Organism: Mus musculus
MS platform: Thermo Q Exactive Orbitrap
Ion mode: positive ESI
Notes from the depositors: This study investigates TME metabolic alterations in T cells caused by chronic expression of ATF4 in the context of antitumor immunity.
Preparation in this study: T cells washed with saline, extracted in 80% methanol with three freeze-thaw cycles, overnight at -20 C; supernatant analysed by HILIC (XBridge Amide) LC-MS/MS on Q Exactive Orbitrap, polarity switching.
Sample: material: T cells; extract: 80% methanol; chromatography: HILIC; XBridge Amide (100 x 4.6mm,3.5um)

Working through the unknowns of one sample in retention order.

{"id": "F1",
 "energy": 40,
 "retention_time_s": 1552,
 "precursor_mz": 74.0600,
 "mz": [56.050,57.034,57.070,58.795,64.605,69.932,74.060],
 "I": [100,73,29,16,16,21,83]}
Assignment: The ion is C3H8NO+. The spectrum may be mixed.
Fragment ions: 74.060: precursor; 57.034: C3H5O+ loss of NH3; 56.050: C3H6N+ loss of H2O
Structure candidates for C3H7NO [M+H]+, most likely first: 0.08 2-aminoprop-2-en-1-ol, C=C(N)CO; 0.07 Propanamide, CCC(N)=O; 0.06 N-Methylacetamide, CNC(C)=O; 0.05 Aminoacetone, CC(=O)CN; 0.03 3-aminoprop-2-en-1-ol, NC=CCO; 0.71 something else

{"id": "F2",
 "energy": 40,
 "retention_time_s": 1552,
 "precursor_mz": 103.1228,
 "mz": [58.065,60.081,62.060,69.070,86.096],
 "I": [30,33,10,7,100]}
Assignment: Likely Cadaverine, NCCCCCN (C5H14N2, [M+H]+). Class: Organonitrogen compounds.
Fragment ions: 86.096: C5H12N+ loss of NH3; 60.081: C3H10N+ loss of C2H5N; 58.065: C3H8N+ loss of C2H7N
Structure candidates for C5H14N2 [M+H]+, most likely first: 0.73 Cadaverine, NCCCCCN; 0.27 something else

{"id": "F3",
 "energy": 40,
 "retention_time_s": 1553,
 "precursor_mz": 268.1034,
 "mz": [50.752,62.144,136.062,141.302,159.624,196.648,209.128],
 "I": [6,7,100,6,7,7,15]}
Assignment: C10H14N5O4+; most likely C10H13N5O4 as [M+H]+. No structure assigned. This scan alone may not settle the call.
Fragment ions: 136.062: C5H6N5+
Structure candidates for C10H13N5O4 [M+H]+, most likely first: 0.29 Adenosine, Nc1ncnc2c1ncn2C1OC(CO)C(O)C1O; 0.71 something else

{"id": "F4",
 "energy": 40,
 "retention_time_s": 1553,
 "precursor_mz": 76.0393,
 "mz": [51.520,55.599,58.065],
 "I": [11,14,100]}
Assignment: Tentative composition C2H6NO2+. This scan alone may not settle the call. Much of the strong signal is not assigned to this ion.

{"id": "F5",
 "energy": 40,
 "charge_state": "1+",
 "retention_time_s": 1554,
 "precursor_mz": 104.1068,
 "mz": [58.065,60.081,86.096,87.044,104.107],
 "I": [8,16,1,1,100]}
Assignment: [M]+ of C5H14NO; a weak lead is Choline, C[N+](C)(C)CCO or something close to it. Class: Organonitrogen compounds.
Fragment ions: 104.107: precursor; 60.081: C3H10N+ loss of C2H4O; 58.065: C3H8N+ loss of C2H6O
Structure candidates for C5H14NO [M]+, most likely first: 0.47 Choline, C[N+](C)(C)CCO; 0.53 something else

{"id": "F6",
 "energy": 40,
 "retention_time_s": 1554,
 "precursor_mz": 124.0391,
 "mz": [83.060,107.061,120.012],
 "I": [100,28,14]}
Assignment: Tentative composition C6H6NO2+. The spectrum may be mixed.

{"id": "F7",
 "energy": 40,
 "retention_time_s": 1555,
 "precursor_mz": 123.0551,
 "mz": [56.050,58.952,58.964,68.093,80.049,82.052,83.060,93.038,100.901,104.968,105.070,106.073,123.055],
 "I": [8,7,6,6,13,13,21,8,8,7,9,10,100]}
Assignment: C6H7N2O+; most likely C6H6N2O as [M+H]+. No structure assigned. The spectrum may be mixed.

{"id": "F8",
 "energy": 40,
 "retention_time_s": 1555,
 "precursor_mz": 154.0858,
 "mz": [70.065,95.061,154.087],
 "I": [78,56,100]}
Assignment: The ion is C8H12NO2+. This scan alone may not settle the call. The spectrum may be mixed.
Fragment ions: 154.087: precursor; 70.065: C4H8N+ loss of C4H4O2
Structure candidates for C8H11NO2 [M+H]+, most likely first: 0.40 4-Deoxypyridoxine, Cc1ncc(CO)c(C)c1O; 0.03 1-ethenyl-3-hydroxy-2-methyl-2,3-dihydropyridin-4-one, C=CN1C=CC(=O)C(O)C1C; 0.57 something else

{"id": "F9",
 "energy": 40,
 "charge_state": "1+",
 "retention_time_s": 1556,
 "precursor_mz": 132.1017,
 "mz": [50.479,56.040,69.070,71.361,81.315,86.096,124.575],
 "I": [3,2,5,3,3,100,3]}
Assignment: C6H14NO2+; most likely C6H13NO2 as [M+H]+. No structure assigned. Class: Carboxylic acids and derivatives.
Fragment ions: 86.096: C5H12N+ loss of CH2O2; 69.070: C5H9+ loss of CH5NO2
Structure candidates for C6H13NO2 [M+H]+, most likely first: 0.36 Leucine, CC(C)CC(N)C(=O)O; 0.08 Isoleucine, CCC(C)C(N)C(=O)O; 0.56 something else

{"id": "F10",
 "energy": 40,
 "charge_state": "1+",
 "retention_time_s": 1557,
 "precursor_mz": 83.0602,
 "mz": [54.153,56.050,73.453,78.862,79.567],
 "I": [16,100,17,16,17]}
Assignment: C4H7N2+; most likely C4H6N2 as [M+H]+. No structure assigned. This scan alone may not settle the call.
Fragment ions: 56.050: C3H6N+ loss of HCN
Structure candidates for C4H6N2 [M+H]+, most likely first: 0.34 Fomepizole, Cc1cn[nH]c1; 0.10 1-Methylimidazole, Cn1ccnc1; 0.04 4-methylimidazole, Cc1cnc[nH]1; 0.52 something else

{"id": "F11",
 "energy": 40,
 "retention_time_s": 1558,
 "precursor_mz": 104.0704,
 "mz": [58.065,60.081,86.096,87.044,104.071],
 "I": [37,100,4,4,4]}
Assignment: C4H10NO2+; most likely C4H9NO2 as [M+H]+. No structure assigned. The spectrum may be mixed.
Fragment ions: 104.071: precursor; 60.081: C3H10N+ loss of CO2; 58.065: C3H8N+ loss of CH2O2
Structure candidates, most likely first: 0.14 2-aminobutyric acid, CCC(N)C(=O)O as [M+H]+; 0.03 gamma-Aminobutyric acid, NCCCC(=O)O as [M+H]+; 0.03 carboxy(trimethyl)azanium, C[N+](C)(C)C(=O)O as [M]+; 0.80 something else

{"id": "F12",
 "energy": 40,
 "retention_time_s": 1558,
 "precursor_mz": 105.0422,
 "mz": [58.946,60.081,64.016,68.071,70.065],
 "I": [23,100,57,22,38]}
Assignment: The ion is C4H6N2Na+. Another ion of the same compound would help confirm this.

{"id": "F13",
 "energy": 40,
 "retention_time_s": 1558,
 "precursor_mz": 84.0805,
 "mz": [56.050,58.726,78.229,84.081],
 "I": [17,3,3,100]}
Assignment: C5H10N+; most likely C5H9N as [M+H]+. No structure assigned. This scan alone may not settle the call. The spectrum may be mixed.
Fragment ions: 84.081: precursor; 56.050: C3H6N+ loss of C2H4
Structure candidates for C5H9N [M+H]+, most likely first: 0.31 Pentanenitrile, CCCCC#N; 0.04 2-Methylbutyronitrile, CCC(C)C#N; 0.65 something else

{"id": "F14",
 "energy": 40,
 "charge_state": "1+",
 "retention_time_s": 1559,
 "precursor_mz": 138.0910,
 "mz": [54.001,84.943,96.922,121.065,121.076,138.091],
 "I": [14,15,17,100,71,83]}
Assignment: The ion is C8H12NO+. The spectrum may be mixed.

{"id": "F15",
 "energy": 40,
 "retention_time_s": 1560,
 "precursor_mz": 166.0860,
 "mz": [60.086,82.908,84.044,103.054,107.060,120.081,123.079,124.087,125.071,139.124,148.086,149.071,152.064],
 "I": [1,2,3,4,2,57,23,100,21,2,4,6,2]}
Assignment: Likely Phenylalanine, NC(Cc1ccccc1)C(=O)O (C9H11NO2, [M+H]+).
